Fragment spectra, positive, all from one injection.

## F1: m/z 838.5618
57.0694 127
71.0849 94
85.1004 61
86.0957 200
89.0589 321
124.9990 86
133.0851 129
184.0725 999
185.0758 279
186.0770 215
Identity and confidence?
Low-mass fragments fit 133.0851 C6H13O3+, 89.0589 C4H9O2+, 86.0957 C5H12N+, 85.1004 C6H13+, 71.0849 C5H11+, 57.0694 C4H9+. Commonly read as 89.0589 (polyethylene glycol unit), though other structures fit. No formula scored well. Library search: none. tR 884 s.

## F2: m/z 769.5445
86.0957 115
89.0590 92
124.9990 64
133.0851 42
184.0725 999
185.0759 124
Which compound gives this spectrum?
Tentative composition C42H78N2O8P+. tR 887 s.
Peak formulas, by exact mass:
  m/z 184.0725 C5H15NO4P+
  m/z 124.9990 C2H6O4P+
  m/z 86.0957 C5H12N+

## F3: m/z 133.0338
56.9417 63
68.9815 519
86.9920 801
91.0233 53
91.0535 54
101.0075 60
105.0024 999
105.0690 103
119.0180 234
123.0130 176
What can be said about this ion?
Probably not a sample metabolite as such: magnesium adduct ion, MgC3H9O4+. tR 892 s.

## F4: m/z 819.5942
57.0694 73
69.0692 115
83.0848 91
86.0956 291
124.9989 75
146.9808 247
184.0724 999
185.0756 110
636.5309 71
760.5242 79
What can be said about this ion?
Low-mass fragments fit 86.0956 C5H12N+, 83.0848 C6H11+, 69.0692 C5H9+, 57.0694 C4H9+. No formula scored well. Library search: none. tR 885 s.

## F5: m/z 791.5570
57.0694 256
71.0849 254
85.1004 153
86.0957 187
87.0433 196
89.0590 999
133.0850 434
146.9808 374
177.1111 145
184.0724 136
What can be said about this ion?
Low-mass fragments fit 133.0850 C6H13O3+, 89.0590 C4H9O2+, 87.0433 C4H7O2+, 86.0957 C5H12N+, 85.1004 C6H13+, 71.0849 C5H11+, 57.0694 C4H9+. Commonly read as 133.0850 (polyethylene glycol unit), 89.0590 (polyethylene glycol unit), though other structures fit. No formula scored well. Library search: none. tR 887 s.

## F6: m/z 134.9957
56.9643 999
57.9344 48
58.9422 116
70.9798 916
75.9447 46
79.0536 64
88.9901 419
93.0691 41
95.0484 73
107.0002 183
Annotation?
Probably not a sample metabolite as such: calcium adduct ion, CaC2H7O4+. tR 895 s.

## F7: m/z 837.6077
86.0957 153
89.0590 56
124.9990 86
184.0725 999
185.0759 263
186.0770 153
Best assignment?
Tentative composition C47H86N2O8P+. tR 884 s.
Peak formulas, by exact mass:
  m/z 184.0725 C5H15NO4P+
  m/z 124.9990 C2H6O4P+
  m/z 86.0957 C5H12N+

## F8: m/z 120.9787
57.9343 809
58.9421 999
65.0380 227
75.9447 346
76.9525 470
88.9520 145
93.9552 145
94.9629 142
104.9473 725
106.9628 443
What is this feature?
Reads as inorganic or metal-containing ion. tR 888 s.

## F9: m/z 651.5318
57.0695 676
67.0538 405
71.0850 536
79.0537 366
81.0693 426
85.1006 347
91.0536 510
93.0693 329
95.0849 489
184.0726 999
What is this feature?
Low-mass fragments fit 95.0849 C7H11+, 93.0693 C7H9+, 91.0536 C7H7+, 85.1006 C6H13+, 81.0693 C6H9+, 79.0537 C6H7+, 71.0850 C5H11+, 67.0538 C5H7+, 57.0695 C4H9+. Commonly read as 91.0536 (benzyl or tropylium), though other structures fit. No formula scored well. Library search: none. tR 894 s.

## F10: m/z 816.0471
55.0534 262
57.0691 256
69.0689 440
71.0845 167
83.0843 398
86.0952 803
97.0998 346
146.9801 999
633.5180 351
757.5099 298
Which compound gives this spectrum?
Low-mass fragments fit 86.0952 C5H12N+, 83.0843 C6H11+, 71.0845 C5H11+, 69.0689 C5H9+, 57.0691 C4H9+, 55.0534 C4H7+. No formula scored well. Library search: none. tR 885 s.

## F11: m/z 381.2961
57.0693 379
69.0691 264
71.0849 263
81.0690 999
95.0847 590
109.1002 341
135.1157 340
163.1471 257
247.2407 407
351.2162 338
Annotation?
Low-mass fragments fit 163.1471 C12H19+, 135.1157 C10H15+, 109.1002 C8H13+, 95.0847 C7H11+, 81.0690 C6H9+, 71.0849 C5H11+, 69.0691 C5H9+, 57.0693 C4H9+. Tentative formulas, best first: C21H42NaO4+ (91% of fragment height). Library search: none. tR 887 s.

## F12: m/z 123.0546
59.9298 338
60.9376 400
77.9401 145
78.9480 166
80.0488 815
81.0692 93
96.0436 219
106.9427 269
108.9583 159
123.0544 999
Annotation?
C6H6N2O, seen as [M+H]+; assigned to Nicotinamide, NC(=O)c1cccnc1. tR 895 s.

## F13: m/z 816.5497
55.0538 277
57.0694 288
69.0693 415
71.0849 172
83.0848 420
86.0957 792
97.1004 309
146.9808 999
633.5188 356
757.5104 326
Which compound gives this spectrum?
Low-mass fragments fit 97.1004 C7H13+, 86.0957 C5H12N+, 83.0848 C6H11+, 71.0849 C5H11+, 69.0693 C5H9+, 57.0694 C4H9+, 55.0538 C4H7+. No formula scored well. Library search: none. tR 887 s.

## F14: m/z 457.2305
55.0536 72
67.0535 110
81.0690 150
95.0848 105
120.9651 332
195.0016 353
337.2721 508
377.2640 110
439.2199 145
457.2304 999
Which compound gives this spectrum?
Composition C21H39NaO7P+; not identified further. tR 893 s.
Peak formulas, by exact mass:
  m/z 457.2304 C21H39NaO7P+ precursor
  m/z 439.2199 C21H37NaO6P+ loss of H2O
  m/z 377.2640 C21H38NaO4+ loss of HPO3
  m/z 195.0016 C3H9NaO6P+
  m/z 95.0848 C7H11+
  m/z 81.0690 C6H9+
  m/z 67.0535 C5H7+
  m/z 55.0536 C4H7+

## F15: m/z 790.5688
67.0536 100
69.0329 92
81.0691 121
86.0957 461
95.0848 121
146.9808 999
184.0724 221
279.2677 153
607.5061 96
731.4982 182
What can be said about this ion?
A weak lead: PC O-36:4, C44H82NO7P, [M+Na]+. tR 885 s.
Peak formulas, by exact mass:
  m/z 146.9808 C2H5NaO4P+
  m/z 95.0848 C7H11+
  m/z 86.0957 C5H12N+
  m/z 81.0691 C6H9+
  m/z 69.0329 C4H5O+
  m/z 67.0536 C5H7+

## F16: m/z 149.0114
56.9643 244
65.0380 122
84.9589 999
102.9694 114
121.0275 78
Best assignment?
Probably not a sample metabolite as such: calcium adduct ion, CaC3H9O4+. A better scan would help confirm this. tR 891 s.

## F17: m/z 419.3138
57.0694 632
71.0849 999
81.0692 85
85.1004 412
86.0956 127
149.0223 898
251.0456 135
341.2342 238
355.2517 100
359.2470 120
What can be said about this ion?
Low-mass fragments fit 86.0956 C5H12N+, 85.1004 C6H13+, 81.0692 C6H9+, 71.0849 C5H11+, 57.0694 C4H9+. No formula scored well. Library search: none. tR 885 s.

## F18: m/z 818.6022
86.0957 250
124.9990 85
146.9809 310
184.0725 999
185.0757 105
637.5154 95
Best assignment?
C48H85NO7P+; most likely C48H84NO7P as [M+H]+. No structure assigned. tR 894 s.
Peak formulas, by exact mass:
  m/z 637.5154 C42H69O4+
  m/z 184.0725 C5H15NO4P+
  m/z 124.9990 C2H6O4P+
  m/z 86.0957 C5H12N+

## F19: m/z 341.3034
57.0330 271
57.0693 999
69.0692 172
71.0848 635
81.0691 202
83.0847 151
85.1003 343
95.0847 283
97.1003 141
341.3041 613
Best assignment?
Probably MG 18:0, C21H42O4, as [M+H-H2O]+. tR 891 s.
Peak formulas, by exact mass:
  m/z 341.3041 C21H41O3+ precursor
  m/z 97.1003 C7H13+
  m/z 95.0847 C7H11+
  m/z 85.1003 C6H13+
  m/z 83.0847 C6H11+
  m/z 81.0691 C6H9+
  m/z 71.0848 C5H11+
  m/z 69.0692 C5H9+
  m/z 57.0693 C4H9+
  m/z 57.0330 C3H5O+

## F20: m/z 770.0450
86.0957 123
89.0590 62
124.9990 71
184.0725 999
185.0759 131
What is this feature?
Low-mass fragments fit 89.0590 C4H9O2+, 86.0957 C5H12N+. No formula scored well. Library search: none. tR 888 s.

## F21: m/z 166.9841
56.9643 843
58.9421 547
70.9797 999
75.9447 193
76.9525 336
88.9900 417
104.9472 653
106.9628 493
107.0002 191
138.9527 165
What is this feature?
Reads as inorganic or metal-containing ion. tR 888 s.

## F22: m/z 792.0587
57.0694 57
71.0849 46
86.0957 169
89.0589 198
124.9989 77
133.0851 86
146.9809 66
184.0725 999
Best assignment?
Low-mass fragments fit 133.0851 C6H13O3+, 89.0589 C4H9O2+, 86.0957 C5H12N+, 57.0694 C4H9+. Commonly read as 89.0589 (polyethylene glycol unit), though other structures fit. No formula scored well. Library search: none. tR 887 s.

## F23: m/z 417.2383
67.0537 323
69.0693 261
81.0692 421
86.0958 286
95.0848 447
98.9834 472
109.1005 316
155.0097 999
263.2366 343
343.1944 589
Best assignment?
Low-mass fragments fit 109.1005 C8H13+, 95.0848 C7H11+, 86.0958 C5H12N+, 81.0692 C6H9+, 69.0693 C5H9+, 67.0537 C5H7+. No formula scored well. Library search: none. tR 893 s.

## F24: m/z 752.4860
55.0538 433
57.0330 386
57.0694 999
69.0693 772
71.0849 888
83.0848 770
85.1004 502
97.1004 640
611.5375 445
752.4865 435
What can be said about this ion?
Low-mass fragments fit 97.1004 C7H13+, 85.1004 C6H13+, 83.0848 C6H11+, 71.0849 C5H11+, 69.0693 C5H9+, 57.0694 C4H9+, 57.0330 C3H5O+, 55.0538 C4H7+. Tentative formulas, best first: C48H66NO6+ (94% of fragment height); C36H70N3O13+ (94% of fragment height). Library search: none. tR 890 s.

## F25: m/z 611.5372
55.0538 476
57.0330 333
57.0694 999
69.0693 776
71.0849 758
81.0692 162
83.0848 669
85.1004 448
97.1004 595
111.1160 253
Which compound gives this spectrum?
Tentative composition C41H71O3+. Another ion of the same compound would help confirm this. tR 890 s.
Peak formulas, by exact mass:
  m/z 111.1160 C8H15+
  m/z 97.1004 C7H13+
  m/z 85.1004 C6H13+
  m/z 83.0848 C6H11+
  m/z 81.0692 C6H9+
  m/z 71.0849 C5H11+
  m/z 69.0693 C5H9+
  m/z 57.0694 C4H9+
  m/z 57.0330 C3H5O+
  m/z 55.0538 C4H7+

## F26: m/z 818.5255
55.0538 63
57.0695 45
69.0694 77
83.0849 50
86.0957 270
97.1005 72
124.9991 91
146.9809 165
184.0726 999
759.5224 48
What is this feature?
Probably PC 38:8;O, C46H76NO9P, as [M+H]+. tR 887 s.
Peak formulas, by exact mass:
  m/z 184.0726 C5H15NO4P+
  m/z 124.9991 C2H6O4P+
  m/z 97.1005 C7H13+
  m/z 86.0957 C5H12N+
  m/z 83.0849 C6H11+
  m/z 69.0694 C5H9+
  m/z 57.0695 C4H9+
  m/z 55.0538 C4H7+

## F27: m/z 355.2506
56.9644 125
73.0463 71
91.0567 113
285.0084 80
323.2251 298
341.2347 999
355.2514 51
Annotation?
Tentative formulas, best first: C18H35N4OS+ (59% of fragment height). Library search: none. tR 885 s.

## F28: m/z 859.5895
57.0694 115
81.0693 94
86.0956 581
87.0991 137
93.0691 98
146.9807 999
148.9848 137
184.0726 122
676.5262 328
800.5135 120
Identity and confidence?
Tentative composition C47H85N2NaO8P+. Another ion of the same compound would help confirm this. tR 886 s.
Peak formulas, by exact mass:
  m/z 800.5135 C44H76NNaO8P+ loss of C3H9N
  m/z 676.5262 C44H70NO4+
  m/z 146.9807 C2H5NaO4P+
  m/z 93.0691 C7H9+
  m/z 86.0956 C5H12N+
  m/z 81.0693 C6H9+
  m/z 57.0694 C4H9+

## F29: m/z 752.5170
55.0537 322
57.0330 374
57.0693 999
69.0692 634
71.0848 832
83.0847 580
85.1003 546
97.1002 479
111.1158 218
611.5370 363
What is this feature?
Tentative composition C40H76NNaO8P+. Another ion of the same compound would help confirm this. tR 889 s.
Peak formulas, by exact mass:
  m/z 111.1158 C8H15+
  m/z 97.1002 C7H13+
  m/z 85.1003 C6H13+
  m/z 83.0847 C6H11+
  m/z 71.0848 C5H11+
  m/z 69.0692 C5H9+
  m/z 57.0693 C4H9+
  m/z 57.0330 C3H5O+
  m/z 55.0537 C4H7+

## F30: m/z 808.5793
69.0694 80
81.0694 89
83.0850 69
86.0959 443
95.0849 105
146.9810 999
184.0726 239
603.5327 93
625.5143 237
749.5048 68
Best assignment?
Tentative composition C44H84NNaO8P+. tR 894 s.
Peak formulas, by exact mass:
  m/z 749.5048 C41H75NaO8P+ loss of C3H9N
  m/z 625.5143 C41H69O4+
  m/z 146.9810 C2H5NaO4P+
  m/z 95.0849 C7H11+
  m/z 86.0959 C5H12N+
  m/z 83.0850 C6H11+
  m/z 81.0694 C6H9+
  m/z 69.0694 C5H9+

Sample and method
Species: Homo sapiens
Mass spectrometer: Orbitrap Fusion Lumos
Sample: method: C18 HSS T3, positive mode; material: plasma (NIST RM 8231 suite); group: suite 1 material A; extract: cold ethanol protein precipitation
Study: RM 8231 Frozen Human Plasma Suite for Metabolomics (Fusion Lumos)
